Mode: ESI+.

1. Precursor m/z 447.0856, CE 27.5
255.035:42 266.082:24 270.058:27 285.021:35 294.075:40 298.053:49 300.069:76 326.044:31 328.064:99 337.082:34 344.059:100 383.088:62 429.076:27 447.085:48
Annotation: Mass differences fit H2O to 429.076.

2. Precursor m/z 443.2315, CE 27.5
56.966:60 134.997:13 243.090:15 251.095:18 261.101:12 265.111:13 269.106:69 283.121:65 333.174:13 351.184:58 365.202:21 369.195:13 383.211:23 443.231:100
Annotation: Mass differences fit C2H4O2 to 383.211.

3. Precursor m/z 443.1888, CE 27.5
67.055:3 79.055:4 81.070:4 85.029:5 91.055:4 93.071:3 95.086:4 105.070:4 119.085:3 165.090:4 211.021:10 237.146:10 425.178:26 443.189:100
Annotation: Best ion formula, uncertain: C19H32NaO10+. Estimated probability 0.56.
Annotated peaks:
- 443.189: precursor
- 425.178: C19H30NaO9+ (H2O lost)
- 237.146: C12H22NaO3+
- 211.021: C7H8NaO6+
- 165.090: C10H13O2+
- 119.085: C9H11+
- 105.070: C8H9+
- 95.086: C7H11+
- 93.071: C7H9+
- 91.055: C7H7+
- 85.029: C4H5O2+
- 81.070: C6H9+
- 79.055: C6H7+
- 67.055: C5H7+

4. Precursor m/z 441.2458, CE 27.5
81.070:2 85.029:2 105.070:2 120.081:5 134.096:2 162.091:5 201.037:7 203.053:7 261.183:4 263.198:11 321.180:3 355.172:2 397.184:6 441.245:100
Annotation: Mass differences fit C6H12O6 to 261.183. Small ions: 162.091 C10H12NO+, 120.081 C8H10N+, 105.070 C8H9+, 85.029 C4H5O2+, 81.070 C6H9+. Commonly read as 120.081 (phenylalanine immonium), though other structures fit.

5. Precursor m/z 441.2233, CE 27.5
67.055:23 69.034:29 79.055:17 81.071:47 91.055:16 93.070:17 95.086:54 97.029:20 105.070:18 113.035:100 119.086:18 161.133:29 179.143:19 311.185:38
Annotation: Small ions: 161.133 C12H17+, 119.086 C9H11+, 113.035 C4H5N2O2+, 105.070 C8H9+, 97.029 C5H5O2+, 95.086 C7H11+, 93.070 C7H9+, 91.055 C7H7+. Commonly read as 91.055 (benzyl or tropylium), though other structures fit.

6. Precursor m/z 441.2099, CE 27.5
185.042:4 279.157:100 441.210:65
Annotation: Ion C20H34NaO9+, likely [M+Na]+ of C20H34O9; structure open. Estimated probability 0.80.
Annotated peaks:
- 441.210: precursor
- 279.157: C14H24NaO4+ (C6H10O5 lost)
- 185.042: C6H10NaO5+

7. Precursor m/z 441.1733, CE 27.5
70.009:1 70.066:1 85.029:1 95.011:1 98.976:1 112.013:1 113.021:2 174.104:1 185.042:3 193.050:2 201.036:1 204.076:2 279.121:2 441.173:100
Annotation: Mass differences fit C6H10O5 to 279.121. Small ions: 85.029 C4H5O2+.

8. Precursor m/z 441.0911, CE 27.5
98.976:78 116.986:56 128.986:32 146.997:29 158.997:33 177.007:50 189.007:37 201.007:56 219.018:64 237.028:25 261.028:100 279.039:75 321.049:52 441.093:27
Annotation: Likely metal adduct ion. Estimated probability 0.61.

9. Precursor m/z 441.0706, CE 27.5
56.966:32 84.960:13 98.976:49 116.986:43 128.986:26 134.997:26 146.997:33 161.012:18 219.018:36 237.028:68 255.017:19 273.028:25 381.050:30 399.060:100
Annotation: Likely calcium adduct ion: CaC17H21O11+. Estimated probability 0.81.

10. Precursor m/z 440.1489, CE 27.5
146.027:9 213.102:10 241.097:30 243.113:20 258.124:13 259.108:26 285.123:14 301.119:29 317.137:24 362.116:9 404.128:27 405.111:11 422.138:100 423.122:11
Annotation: Ion C19H26N3O7S+, likely [M+H]+ of C19H25N3O7S; structure open. Estimated probability 0.81.
Annotated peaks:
- 423.122: C19H23N2O7S+ (NH3 lost)
- 422.138: C19H24N3O6S+ (H2O lost)
- 405.111: C19H21N2O6S+ (H2O + NH3 lost)
- 404.128: C19H22N3O5S+ (2 H2O lost)
- 317.137: C16H19N3O4+•
- 301.119: C16H17N2O4+ (C3H9NO3S lost)
- 285.123: C16H17N2O3+ (C3H9NO4S lost)
- 259.108: C14H15N2O3+ (C5H11NO4S lost)
- 258.124: C14H16N3O2+ (C5H10O5S lost)
- 243.113: C14H15N2O2+ (C5H11NO5S lost)
- 241.097: C14H13N2O2+ (C5H13NO5S lost)
- 213.102: C13H13N2O+
- 146.027: C5H8NO2S+

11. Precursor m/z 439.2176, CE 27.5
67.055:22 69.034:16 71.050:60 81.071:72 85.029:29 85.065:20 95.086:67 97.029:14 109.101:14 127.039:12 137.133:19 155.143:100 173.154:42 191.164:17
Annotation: Small ions: 173.154 C10H21O2+, 155.143 C10H19O+, 137.133 C10H17+, 127.039 C6H7O3+, 109.101 C8H13+, 97.029 C5H5O2+, 95.086 C7H11+, 85.065 C5H9O+, 85.029 C4H5O2+.

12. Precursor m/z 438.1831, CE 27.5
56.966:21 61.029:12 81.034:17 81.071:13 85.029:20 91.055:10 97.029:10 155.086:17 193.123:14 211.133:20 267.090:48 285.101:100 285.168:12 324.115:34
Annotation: Small ions: 155.086 C12H11+, 85.029 C4H5O2+. Tentative formulas, best first: C25H29NO4P+ 0.13.

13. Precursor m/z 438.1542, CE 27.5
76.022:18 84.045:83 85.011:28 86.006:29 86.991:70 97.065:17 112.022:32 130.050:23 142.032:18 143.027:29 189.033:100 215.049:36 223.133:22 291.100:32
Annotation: Ion C16H28N3O9S+, likely [M+H]+ of C16H27N3O9S; structure open. Estimated probability 0.76.
Annotated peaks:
- 223.133: C13H19O3+
- 215.049: C8H11N2O3S+
- 143.027: C5H7N2OS+
- 142.032: C6H8NOS+
- 130.050: C5H8NO3+
- 112.022: C5H6NS+
- 97.065: C6H9O+
- 86.991: C3H3OS+
- 86.006: C3H4NS+
- 85.011: C4H5S+
- 84.045: C4H6NO+
- 76.022: C2H6NS+

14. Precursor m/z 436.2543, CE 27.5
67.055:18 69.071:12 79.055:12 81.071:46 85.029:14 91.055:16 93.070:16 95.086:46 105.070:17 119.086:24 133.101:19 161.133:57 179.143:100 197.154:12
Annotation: Best ion formula, uncertain: C20H38NO9+. Estimated probability 0.53.
Annotated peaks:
- 197.154: C12H21O2+
- 179.143: C12H19O+
- 161.133: C12H17+
- 133.101: C10H13+
- 119.086: C9H11+
- 105.070: C8H9+
- 95.086: C7H11+
- 93.070: C7H9+
- 91.055: C7H7+
- 85.029: C4H5O2+
- 81.071: C6H9+
- 79.055: C6H7+
- 69.071: C5H9+
- 67.055: C5H7+

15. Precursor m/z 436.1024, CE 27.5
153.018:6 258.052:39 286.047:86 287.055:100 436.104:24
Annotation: Tentative formulas, best first: C15H22N3O10S+ 0.11.

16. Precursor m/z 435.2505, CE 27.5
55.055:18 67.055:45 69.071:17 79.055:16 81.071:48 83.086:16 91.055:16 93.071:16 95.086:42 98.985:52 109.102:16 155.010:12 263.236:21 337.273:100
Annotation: The ion is C21H40O7P+. Class: Glycerophospholipids. Estimated probability 1.00.
Annotated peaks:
- 155.010: C3H8O5P+
- 109.102: C8H13+
- 98.985: H4O4P+
- 95.086: C7H11+
- 93.071: C7H9+
- 91.055: C7H7+
- 83.086: C6H11+
- 81.071: C6H9+
- 79.055: C6H7+
- 69.071: C5H9+
- 67.055: C5H7+
- 55.055: C4H7+

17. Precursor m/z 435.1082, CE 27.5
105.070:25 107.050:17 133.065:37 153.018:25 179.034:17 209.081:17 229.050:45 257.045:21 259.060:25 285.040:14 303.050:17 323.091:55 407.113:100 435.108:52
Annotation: Small ions: 107.050 C7H7O+, 105.070 C8H9+. Tentative formulas, best first: C24H19O8+ 0.34.

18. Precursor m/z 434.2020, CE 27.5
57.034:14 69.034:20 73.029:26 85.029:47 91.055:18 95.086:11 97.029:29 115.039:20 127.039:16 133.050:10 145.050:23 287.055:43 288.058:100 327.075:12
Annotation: The ion is C19H32NO10+. Class: Organooxygen compounds. Estimated probability 1.00.
Annotated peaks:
- 145.050: C6H9O4+
- 133.050: C5H9O4+
- 127.039: C6H7O3+
- 115.039: C5H7O3+
- 97.029: C5H5O2+
- 95.086: C7H11+
- 91.055: C7H7+
- 85.029: C4H5O2+
- 73.029: C3H5O2+
- 69.034: C4H5O+
- 57.034: C3H5O+

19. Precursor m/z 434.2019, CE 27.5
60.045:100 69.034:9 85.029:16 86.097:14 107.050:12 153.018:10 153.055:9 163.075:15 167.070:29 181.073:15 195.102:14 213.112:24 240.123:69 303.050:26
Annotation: Best ion formula, uncertain: C19H32NO10+. Estimated probability 0.55.
Annotated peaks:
- 240.123: C12H18NO4+ (C7H14O6 lost)
- 213.112: C11H17O4+
- 195.102: C11H15O3+
- 181.073: C9H11NO3+•
- 167.070: C9H11O3+
- 163.075: C10H11O2+
- 153.055: C8H9O3+
- 153.018: C7H5O4+
- 107.050: C7H7O+
- 86.097: C5H12N+
- 85.029: C4H5O2+
- 69.034: C4H5O+
- 60.045: C2H6NO+

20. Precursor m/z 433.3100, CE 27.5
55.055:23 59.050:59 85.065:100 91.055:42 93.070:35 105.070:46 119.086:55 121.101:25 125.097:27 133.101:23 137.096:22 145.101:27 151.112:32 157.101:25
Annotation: Best ion formula, uncertain: C30H41O2+. Class: Prenol lipids. Estimated probability 0.81.
Annotated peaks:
- 157.101: C12H13+
- 151.112: C10H15O+
- 145.101: C11H13+
- 137.096: C9H13O+
- 133.101: C10H13+
- 125.097: C8H13O+
- 121.101: C9H13+
- 119.086: C9H11+
- 105.070: C8H9+
- 93.070: C7H9+
- 91.055: C7H7+
- 85.065: C5H9O+
- 59.050: C3H7O+
- 55.055: C4H7+
Ranked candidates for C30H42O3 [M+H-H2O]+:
- CC(C=CC=C(C)C=CC1=C(C)CC(O)CC1(C)C)=CC=CC=C(C)C=CC(=O)C(C)(C)O (0.06)
- CC(C=CC=C(C)C=CC12OC1(C)CC(O)CC2(C)C)=CC=CC=C(C)C=CC=C(C)CO (in silico) (0.05)
- other (0.89)

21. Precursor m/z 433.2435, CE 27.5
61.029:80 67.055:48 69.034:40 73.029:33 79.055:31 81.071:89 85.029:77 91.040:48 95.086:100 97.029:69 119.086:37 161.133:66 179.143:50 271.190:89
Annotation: Best ion formula, uncertain: C21H37O9+. Estimated probability 0.63.
Annotated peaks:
- 271.190: C15H27O4+ (C6H10O5 lost)
- 179.143: C12H19O+
- 161.133: C12H17+
- 119.086: C9H11+
- 97.029: C5H5O2+
- 95.086: C7H11+
- 91.040: C3H7O3+
- 85.029: C4H5O2+
- 81.071: C6H9+
- 79.055: C6H7+
- 73.029: C3H5O2+
- 69.034: C4H5O+
- 67.055: C5H7+
- 61.029: C2H5O2+

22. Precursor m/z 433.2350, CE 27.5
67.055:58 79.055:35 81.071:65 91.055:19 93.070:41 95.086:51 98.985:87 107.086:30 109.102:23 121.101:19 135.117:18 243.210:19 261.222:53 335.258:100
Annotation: The ion is C21H38O7P+. Class: Glycerophospholipids. Estimated probability 1.00.
Annotated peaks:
- 261.222: C18H29O+ (C3H9O6P lost)
- 135.117: C10H15+
- 121.101: C9H13+
- 109.102: C8H13+
- 107.086: C8H11+
- 98.985: H4O4P+
- 95.086: C7H11+
- 93.070: C7H9+
- 91.055: C7H7+
- 81.071: C6H9+
- 79.055: C6H7+
- 67.055: C5H7+

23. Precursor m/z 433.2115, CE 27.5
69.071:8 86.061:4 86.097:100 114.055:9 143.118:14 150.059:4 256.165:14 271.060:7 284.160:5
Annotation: Best ion formula, uncertain: C18H33N4O6S+. Estimated probability 0.55.
Annotated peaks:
- 284.160: C13H22N3O4+ (C5H11NO2S lost)
- 256.165: C12H22N3O3+ (C6H11NO3S lost)
- 150.059: C5H12NO2S+
- 143.118: C7H15N2O+
- 114.055: C5H8NO2+
- 86.097: C5H12N+
- 86.061: C4H8NO+
- 69.071: C5H9+

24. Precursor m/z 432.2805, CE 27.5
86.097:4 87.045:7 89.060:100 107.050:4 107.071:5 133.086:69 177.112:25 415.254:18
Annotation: [M+NH4]+ of C18H38O10, probably Nonaethylene glycol, OCCOCCOCCOCCOCCOCCOCCOCCOCCO. Class: Organooxygen compounds. Estimated probability 0.87.
Annotated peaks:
- 415.254: C18H39O10+ (NH3 lost)
- 177.112: C8H17O4+ (*CCOCCOCCOCCO)
- 133.086: C6H13O3+ (*CCOCCOCCO)
- 107.071: C4H11O3+ (*OCCOCCO)
- 107.050: C7H7O+
- 89.060: C4H9O2+ (*CCOCCO)
- 87.045: C4H7O2+
Ranked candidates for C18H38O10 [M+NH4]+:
- Nonaethylene glycol, OCCOCCOCCOCCOCCOCCOCCOCCOCCO (0.87)
- other (0.13)

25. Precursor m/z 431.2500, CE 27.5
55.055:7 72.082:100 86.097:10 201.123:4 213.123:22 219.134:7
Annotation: Best ion formula, uncertain: C19H35N4O7+. The call may need more than this one scan. Estimated probability 0.60.
Annotated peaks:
- 219.134: C9H19N2O4+
- 213.123: C10H17N2O3+
- 201.123: C9H17N2O3+
- 86.097: C5H12N+
- 72.082: C4H10N+
- 55.055: C4H7+

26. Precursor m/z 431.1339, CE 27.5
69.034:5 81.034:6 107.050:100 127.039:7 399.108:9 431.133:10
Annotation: Ion C22H23O9+, likely [M+H-H2O]+ of C22H24O10; structure open. Class: Organooxygen compounds. Estimated probability 0.76.
Annotated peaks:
- 431.133: precursor
- 399.108: C21H19O8+ (CH4O lost)
- 127.039: C6H7O3+
- 107.050: C7H7O+
- 81.034: C5H5O+
- 69.034: C4H5O+
Ranked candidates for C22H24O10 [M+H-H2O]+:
- O=C(Cc1ccc(O)cc1)OC1C(O)C(O)C(OC(=O)Cc2ccc(O)cc2)C(O)C1O (0.08)
- O=C(Cc1ccc(O)cc1)OC1C(O)C(O)C(O)C(O)C1OC(=O)Cc1ccc(O)cc1 (0.04)
- other (0.88)

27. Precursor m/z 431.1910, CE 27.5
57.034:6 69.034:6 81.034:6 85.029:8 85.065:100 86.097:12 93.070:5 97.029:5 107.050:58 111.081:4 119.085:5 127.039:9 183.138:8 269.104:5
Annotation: Small ions: 127.039 C6H7O3+, 107.050 C7H7O+, 86.097 C5H12N+, 85.065 C5H9O+, 85.029 C4H5O2+, 81.034 C5H5O+.

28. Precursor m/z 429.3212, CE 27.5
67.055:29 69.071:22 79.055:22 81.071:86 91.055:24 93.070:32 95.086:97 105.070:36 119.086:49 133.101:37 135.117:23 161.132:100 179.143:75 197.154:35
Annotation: Best ion formula, uncertain: C24H45O6+. Estimated probability 0.86.
Annotated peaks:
- 197.154: C12H21O2+
- 179.143: C12H19O+
- 161.132: C12H17+
- 135.117: C10H15+
- 133.101: C10H13+
- 119.086: C9H11+
- 105.070: C8H9+
- 95.086: C7H11+
- 93.070: C7H9+
- 91.055: C7H7+
- 81.071: C6H9+
- 79.055: C6H7+
- 69.071: C5H9+
- 67.055: C5H7+

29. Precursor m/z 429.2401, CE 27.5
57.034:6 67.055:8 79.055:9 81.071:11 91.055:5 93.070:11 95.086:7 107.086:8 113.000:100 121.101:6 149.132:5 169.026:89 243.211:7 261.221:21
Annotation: Tentative formulas, best first: C22H38O6P+ 0.75; C27H34NaO3+ 0.09. If right, neutral C22H37O6P, [M+H]+. Under C22H38O6P+: fragment formulas: 261.221 C18H29O+, 243.211 C18H27+, 169.026 C4H10O5P+, 149.132 C11H17+, 121.101 C9H13+, 113.000 CH6O4P+, 107.086 C8H11+, 95.086 C7H11+, 93.070 C7H9+, 91.055 C7H7+, 81.071 C6H9+, 79.055 C6H7+, 67.055 C5H7+, 57.034 C3H5O+.

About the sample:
Species named by the depositors: Taraxacum mongolicum
MS platform: Q Exactive
Study: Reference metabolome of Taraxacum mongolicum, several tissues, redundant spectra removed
